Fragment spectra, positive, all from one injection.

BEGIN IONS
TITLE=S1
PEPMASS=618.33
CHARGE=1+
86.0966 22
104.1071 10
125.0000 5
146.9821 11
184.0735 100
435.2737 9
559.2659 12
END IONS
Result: By mass alone: 104.1071 C5H14NO+, 86.0966 C5H12N+. Formula: undetermined. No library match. Eluted at 6.4 min.

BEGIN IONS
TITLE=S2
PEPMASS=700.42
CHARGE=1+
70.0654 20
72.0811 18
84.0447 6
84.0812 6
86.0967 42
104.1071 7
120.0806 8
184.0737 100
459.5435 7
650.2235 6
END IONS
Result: By mass alone: 120.0806 C8H10N+, 104.1071 C5H14NO+, 86.0967 C5H12N+, 84.0812 C5H10N+, 84.0447 C4H6NO+, 72.0811 C4H10N+, 70.0654 C4H8N+. Often a marker: 70.0654 (proline immonium); isomers are possible. Formula: undetermined. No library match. Eluted at 6.5 min.

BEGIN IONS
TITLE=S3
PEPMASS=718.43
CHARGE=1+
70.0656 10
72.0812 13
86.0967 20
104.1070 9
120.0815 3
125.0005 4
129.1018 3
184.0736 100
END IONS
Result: By mass alone: 104.1070 C5H14NO+, 86.0967 C5H12N+, 72.0812 C4H10N+, 70.0656 C4H8N+. Formula: undetermined. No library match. Eluted at 6.4 min.

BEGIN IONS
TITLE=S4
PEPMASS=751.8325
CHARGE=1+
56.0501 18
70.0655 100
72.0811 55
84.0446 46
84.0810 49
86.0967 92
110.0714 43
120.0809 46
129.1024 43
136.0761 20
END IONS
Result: By mass alone: 136.0761 C8H10NO+, 129.1024 C6H13N2O+, 120.0809 C8H10N+, 110.0714 C5H8N3+, 86.0967 C5H12N+, 84.0810 C5H10N+, 84.0446 C4H6NO+, 72.0811 C4H10N+, 70.0655 C4H8N+, 56.0501 C3H6N+. Often a marker: 136.0761 (tyrosine immonium), 120.0809 (phenylalanine immonium), 110.0714 (histidine immonium); isomers are possible. Formula: undetermined. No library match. Eluted at 5.6 min.

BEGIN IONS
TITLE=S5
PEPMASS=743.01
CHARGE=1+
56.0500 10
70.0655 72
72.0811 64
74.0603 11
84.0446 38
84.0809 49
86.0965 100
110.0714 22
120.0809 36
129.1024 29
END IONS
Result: By mass alone: 129.1024 C6H13N2O+, 120.0809 C8H10N+, 110.0714 C5H8N3+, 86.0965 C5H12N+, 84.0809 C5H10N+, 84.0446 C4H6NO+, 74.0603 C3H8NO+, 72.0811 C4H10N+, 70.0655 C4H8N+, 56.0500 C3H6N+. Often a marker: 120.0809 (phenylalanine immonium), 110.0714 (histidine immonium), 84.0809 (lysine or pipecolate immonium); isomers are possible. Formula: undetermined. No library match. Eluted at 5.9 min.

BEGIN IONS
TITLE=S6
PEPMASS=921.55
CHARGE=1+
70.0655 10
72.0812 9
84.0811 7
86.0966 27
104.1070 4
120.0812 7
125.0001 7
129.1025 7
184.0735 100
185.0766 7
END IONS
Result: By mass alone: 129.1025 C6H13N2O+, 120.0812 C8H10N+, 86.0966 C5H12N+, 84.0811 C5H10N+, 72.0812 C4H10N+, 70.0655 C4H8N+. Formula: undetermined. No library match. Eluted at 6.5 min.

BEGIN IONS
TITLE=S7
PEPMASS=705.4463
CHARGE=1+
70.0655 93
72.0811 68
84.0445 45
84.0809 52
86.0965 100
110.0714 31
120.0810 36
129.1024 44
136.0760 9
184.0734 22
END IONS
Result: By mass alone: 136.0760 C8H10NO+, 129.1024 C6H13N2O+, 120.0810 C8H10N+, 110.0714 C5H8N3+, 86.0965 C5H12N+, 84.0809 C5H10N+, 84.0445 C4H6NO+, 72.0811 C4H10N+, 70.0655 C4H8N+. Often a marker: 120.0810 (phenylalanine immonium), 110.0714 (histidine immonium), 84.0809 (lysine or pipecolate immonium); isomers are possible. Formula: undetermined. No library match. Eluted at 5.7 min.

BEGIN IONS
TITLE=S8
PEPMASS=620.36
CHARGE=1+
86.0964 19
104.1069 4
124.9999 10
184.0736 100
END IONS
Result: By mass alone: 86.0964 C5H12N+. Formula: undetermined. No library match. Eluted at 6.2 min.

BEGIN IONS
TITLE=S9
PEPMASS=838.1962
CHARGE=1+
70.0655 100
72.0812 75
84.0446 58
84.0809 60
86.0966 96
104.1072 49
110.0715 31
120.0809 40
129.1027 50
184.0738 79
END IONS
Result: By mass alone: 129.1027 C6H13N2O+, 120.0809 C8H10N+, 110.0715 C5H8N3+, 104.1072 C5H14NO+, 86.0966 C5H12N+, 84.0809 C5H10N+, 84.0446 C4H6NO+, 72.0812 C4H10N+, 70.0655 C4H8N+. Often a marker: 120.0809 (phenylalanine immonium), 110.0715 (histidine immonium), 104.1072 (choline); isomers are possible. Formula: undetermined. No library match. Eluted at 6.3 min.

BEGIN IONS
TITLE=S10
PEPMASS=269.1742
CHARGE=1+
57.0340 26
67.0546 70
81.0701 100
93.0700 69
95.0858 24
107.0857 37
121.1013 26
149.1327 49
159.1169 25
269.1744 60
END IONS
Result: By mass alone: 149.1327 C11H17+, 121.1013 C9H13+, 107.0857 C8H11+, 95.0858 C7H11+, 93.0700 C7H9+, 81.0701 C6H9+, 67.0546 C5H7+, 57.0340 C3H5O+. Formula: undetermined. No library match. Eluted at 6.0 min.

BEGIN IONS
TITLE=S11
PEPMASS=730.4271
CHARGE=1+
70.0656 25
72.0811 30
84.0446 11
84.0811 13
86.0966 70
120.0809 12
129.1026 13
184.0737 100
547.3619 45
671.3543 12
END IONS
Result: By mass alone: 129.1026 C6H13N2O+, 120.0809 C8H10N+, 86.0966 C5H12N+, 84.0811 C5H10N+, 84.0446 C4H6NO+, 72.0811 C4H10N+, 70.0656 C4H8N+. Often a marker: 70.0656 (proline immonium); isomers are possible. Formula: undetermined. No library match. Eluted at 6.6 min.

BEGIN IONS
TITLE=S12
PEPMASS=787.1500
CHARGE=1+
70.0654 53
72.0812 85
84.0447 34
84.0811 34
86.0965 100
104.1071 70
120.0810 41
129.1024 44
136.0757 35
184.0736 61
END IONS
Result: By mass alone: 136.0757 C8H10NO+, 129.1024 C6H13N2O+, 120.0810 C8H10N+, 104.1071 C5H14NO+, 86.0965 C5H12N+, 84.0811 C5H10N+, 84.0447 C4H6NO+, 72.0812 C4H10N+, 70.0654 C4H8N+. Often a marker: 136.0757 (tyrosine immonium), 120.0810 (phenylalanine immonium), 104.1071 (choline); isomers are possible. Formula: undetermined. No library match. Eluted at 6.2 min.

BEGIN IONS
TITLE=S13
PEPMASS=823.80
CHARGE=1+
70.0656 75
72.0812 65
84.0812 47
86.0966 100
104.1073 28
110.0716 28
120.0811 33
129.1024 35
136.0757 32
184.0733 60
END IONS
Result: By mass alone: 136.0757 C8H10NO+, 129.1024 C6H13N2O+, 120.0811 C8H10N+, 110.0716 C5H8N3+, 104.1073 C5H14NO+, 86.0966 C5H12N+, 84.0812 C5H10N+, 72.0812 C4H10N+, 70.0656 C4H8N+. Often a marker: 136.0757 (tyrosine immonium), 120.0811 (phenylalanine immonium), 110.0716 (histidine immonium); isomers are possible. Formula: undetermined. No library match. Eluted at 6.2 min.

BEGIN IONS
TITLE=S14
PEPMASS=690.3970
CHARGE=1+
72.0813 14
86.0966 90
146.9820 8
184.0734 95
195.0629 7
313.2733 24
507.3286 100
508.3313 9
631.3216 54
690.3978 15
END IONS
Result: By mass alone: 86.0966 C5H12N+, 72.0813 C4H10N+. Formula: undetermined. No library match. Eluted at 6.5 min.

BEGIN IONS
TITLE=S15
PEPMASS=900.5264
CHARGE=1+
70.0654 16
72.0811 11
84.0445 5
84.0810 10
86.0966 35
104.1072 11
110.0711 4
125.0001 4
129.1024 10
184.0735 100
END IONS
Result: By mass alone: 129.1024 C6H13N2O+, 104.1072 C5H14NO+, 86.0966 C5H12N+, 84.0810 C5H10N+, 72.0811 C4H10N+, 70.0654 C4H8N+. Often a marker: 70.0654 (proline immonium); isomers are possible. Formula: undetermined. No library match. Eluted at 6.3 min.

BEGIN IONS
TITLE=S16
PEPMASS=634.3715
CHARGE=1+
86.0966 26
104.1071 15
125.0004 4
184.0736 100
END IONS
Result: By mass alone: 104.1071 C5H14NO+, 86.0966 C5H12N+. Often a marker: 104.1071 (choline); isomers are possible. Formula: undetermined. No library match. Eluted at 6.0 min.

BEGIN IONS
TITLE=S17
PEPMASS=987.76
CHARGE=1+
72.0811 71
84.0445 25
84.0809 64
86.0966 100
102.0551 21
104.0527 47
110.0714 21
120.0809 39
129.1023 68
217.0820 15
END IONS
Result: By mass alone: 129.1023 C6H13N2O+, 120.0809 C8H10N+, 110.0714 C5H8N3+, 102.0551 C4H8NO2+, 86.0966 C5H12N+, 84.0809 C5H10N+, 84.0445 C4H6NO+, 72.0811 C4H10N+. Often a marker: 120.0809 (phenylalanine immonium), 110.0714 (histidine immonium), 86.0966 (leucine or isoleucine immonium); isomers are possible. Formula: undetermined. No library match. Eluted at 6.6 min.

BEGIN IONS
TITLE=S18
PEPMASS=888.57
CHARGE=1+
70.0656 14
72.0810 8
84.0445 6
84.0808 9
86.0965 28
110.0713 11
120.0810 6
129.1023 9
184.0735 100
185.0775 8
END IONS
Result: By mass alone: 129.1023 C6H13N2O+, 120.0810 C8H10N+, 110.0713 C5H8N3+, 86.0965 C5H12N+, 84.0808 C5H10N+, 84.0445 C4H6NO+, 72.0810 C4H10N+, 70.0656 C4H8N+. Formula: undetermined. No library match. Eluted at 6.6 min.

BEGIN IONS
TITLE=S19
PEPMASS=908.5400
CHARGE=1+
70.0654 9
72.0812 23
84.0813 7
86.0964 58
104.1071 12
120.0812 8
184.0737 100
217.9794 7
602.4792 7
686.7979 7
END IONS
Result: By mass alone: 120.0812 C8H10N+, 104.1071 C5H14NO+, 86.0964 C5H12N+, 84.0813 C5H10N+, 72.0812 C4H10N+, 70.0654 C4H8N+. Formula: undetermined. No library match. Eluted at 6.7 min.

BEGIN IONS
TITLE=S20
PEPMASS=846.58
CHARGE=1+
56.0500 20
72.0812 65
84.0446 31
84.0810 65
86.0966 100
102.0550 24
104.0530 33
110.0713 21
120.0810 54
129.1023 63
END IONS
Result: By mass alone: 129.1023 C6H13N2O+, 120.0810 C8H10N+, 110.0713 C5H8N3+, 102.0550 C4H8NO2+, 86.0966 C5H12N+, 84.0810 C5H10N+, 84.0446 C4H6NO+, 72.0812 C4H10N+, 56.0500 C3H6N+. Often a marker: 120.0810 (phenylalanine immonium), 110.0713 (histidine immonium), 84.0810 (lysine or pipecolate immonium); isomers are possible. Formula: undetermined. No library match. Eluted at 6.0 min.

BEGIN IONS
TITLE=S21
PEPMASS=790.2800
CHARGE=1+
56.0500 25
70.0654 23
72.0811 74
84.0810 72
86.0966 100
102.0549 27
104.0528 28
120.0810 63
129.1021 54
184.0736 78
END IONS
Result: By mass alone: 120.0810 C8H10N+, 102.0549 C4H8NO2+, 86.0966 C5H12N+, 84.0810 C5H10N+, 72.0811 C4H10N+, 70.0654 C4H8N+, 56.0500 C3H6N+. Often a marker: 120.0810 (phenylalanine immonium), 84.0810 (lysine or pipecolate immonium), 70.0654 (proline immonium); isomers are possible. Formula: undetermined. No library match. Eluted at 6.6 min.

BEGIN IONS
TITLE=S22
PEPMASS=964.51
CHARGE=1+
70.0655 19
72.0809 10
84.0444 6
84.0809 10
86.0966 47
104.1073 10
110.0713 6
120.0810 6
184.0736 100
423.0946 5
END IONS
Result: By mass alone: 120.0810 C8H10N+, 110.0713 C5H8N3+, 104.1073 C5H14NO+, 86.0966 C5H12N+, 84.0809 C5H10N+, 84.0444 C4H6NO+, 72.0809 C4H10N+, 70.0655 C4H8N+. Often a marker: 70.0655 (proline immonium); isomers are possible. Formula: undetermined. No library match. Eluted at 6.7 min.

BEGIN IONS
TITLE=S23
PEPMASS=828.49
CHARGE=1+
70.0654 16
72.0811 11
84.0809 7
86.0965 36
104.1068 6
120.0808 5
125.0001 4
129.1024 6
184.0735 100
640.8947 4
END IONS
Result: By mass alone: 129.1024 C6H13N2O+, 120.0808 C8H10N+, 104.1068 C5H14NO+, 86.0965 C5H12N+, 84.0809 C5H10N+, 72.0811 C4H10N+, 70.0654 C4H8N+. Often a marker: 70.0654 (proline immonium); isomers are possible. Formula: undetermined. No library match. Eluted at 6.7 min.

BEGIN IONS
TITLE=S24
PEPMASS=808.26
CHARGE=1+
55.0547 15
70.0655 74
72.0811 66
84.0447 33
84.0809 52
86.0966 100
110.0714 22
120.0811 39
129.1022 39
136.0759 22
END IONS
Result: By mass alone: 136.0759 C8H10NO+, 129.1022 C6H13N2O+, 120.0811 C8H10N+, 110.0714 C5H8N3+, 86.0966 C5H12N+, 84.0809 C5H10N+, 84.0447 C4H6NO+, 72.0811 C4H10N+, 70.0655 C4H8N+, 55.0547 C4H7+. Often a marker: 136.0759 (tyrosine immonium), 120.0811 (phenylalanine immonium), 110.0714 (histidine immonium); isomers are possible. Formula: undetermined. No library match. Eluted at 5.6 min.

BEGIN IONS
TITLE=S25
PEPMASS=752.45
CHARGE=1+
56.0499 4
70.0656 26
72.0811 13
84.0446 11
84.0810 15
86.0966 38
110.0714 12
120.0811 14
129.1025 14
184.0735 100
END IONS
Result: By mass alone: 129.1025 C6H13N2O+, 120.0811 C8H10N+, 110.0714 C5H8N3+, 86.0966 C5H12N+, 84.0810 C5H10N+, 84.0446 C4H6NO+, 72.0811 C4H10N+, 70.0656 C4H8N+. Often a marker: 84.0810 (lysine or pipecolate immonium), 70.0656 (proline immonium); isomers are possible. Formula: undetermined. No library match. Eluted at 6.7 min.

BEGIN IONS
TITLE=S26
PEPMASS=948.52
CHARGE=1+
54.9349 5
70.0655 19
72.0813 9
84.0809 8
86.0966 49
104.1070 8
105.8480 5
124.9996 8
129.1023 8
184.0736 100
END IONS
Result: By mass alone: 129.1023 C6H13N2O+, 104.1070 C5H14NO+, 86.0966 C5H12N+, 84.0809 C5H10N+, 72.0813 C4H10N+, 70.0655 C4H8N+. Often a marker: 70.0655 (proline immonium); isomers are possible. Formula: undetermined. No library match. Eluted at 6.5 min.

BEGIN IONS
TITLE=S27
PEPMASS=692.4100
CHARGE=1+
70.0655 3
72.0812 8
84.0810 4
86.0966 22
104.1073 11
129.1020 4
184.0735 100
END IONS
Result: By mass alone: 104.1073 C5H14NO+, 86.0966 C5H12N+, 72.0812 C4H10N+. Formula: undetermined. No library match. Eluted at 6.3 min.

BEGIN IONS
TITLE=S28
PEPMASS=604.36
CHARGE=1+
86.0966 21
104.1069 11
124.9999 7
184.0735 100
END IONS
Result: By mass alone: 104.1069 C5H14NO+, 86.0966 C5H12N+. Formula: undetermined. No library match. Eluted at 6.3 min.

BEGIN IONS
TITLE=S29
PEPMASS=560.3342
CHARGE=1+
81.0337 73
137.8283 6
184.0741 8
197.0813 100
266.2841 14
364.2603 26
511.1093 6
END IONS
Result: By mass alone: 81.0337 C5H5O+. Formula: undetermined. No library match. Eluted at 6.6 min.

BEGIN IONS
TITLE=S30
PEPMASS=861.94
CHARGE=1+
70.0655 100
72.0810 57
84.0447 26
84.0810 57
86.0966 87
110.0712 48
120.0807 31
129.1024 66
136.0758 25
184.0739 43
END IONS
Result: By mass alone: 136.0758 C8H10NO+, 129.1024 C6H13N2O+, 120.0807 C8H10N+, 110.0712 C5H8N3+, 86.0966 C5H12N+, 84.0810 C5H10N+, 84.0447 C4H6NO+, 72.0810 C4H10N+, 70.0655 C4H8N+. Often a marker: 136.0758 (tyrosine immonium), 120.0807 (phenylalanine immonium), 110.0712 (histidine immonium); isomers are possible. Formula: undetermined. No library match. Eluted at 6.1 min.

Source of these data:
Source: Mus musculus
Acquired on: Q Exactive
Sample: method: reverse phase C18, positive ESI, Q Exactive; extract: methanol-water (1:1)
Title: ABX 3D Mouse Plates 1-16
Tags: 3DMouse
Repository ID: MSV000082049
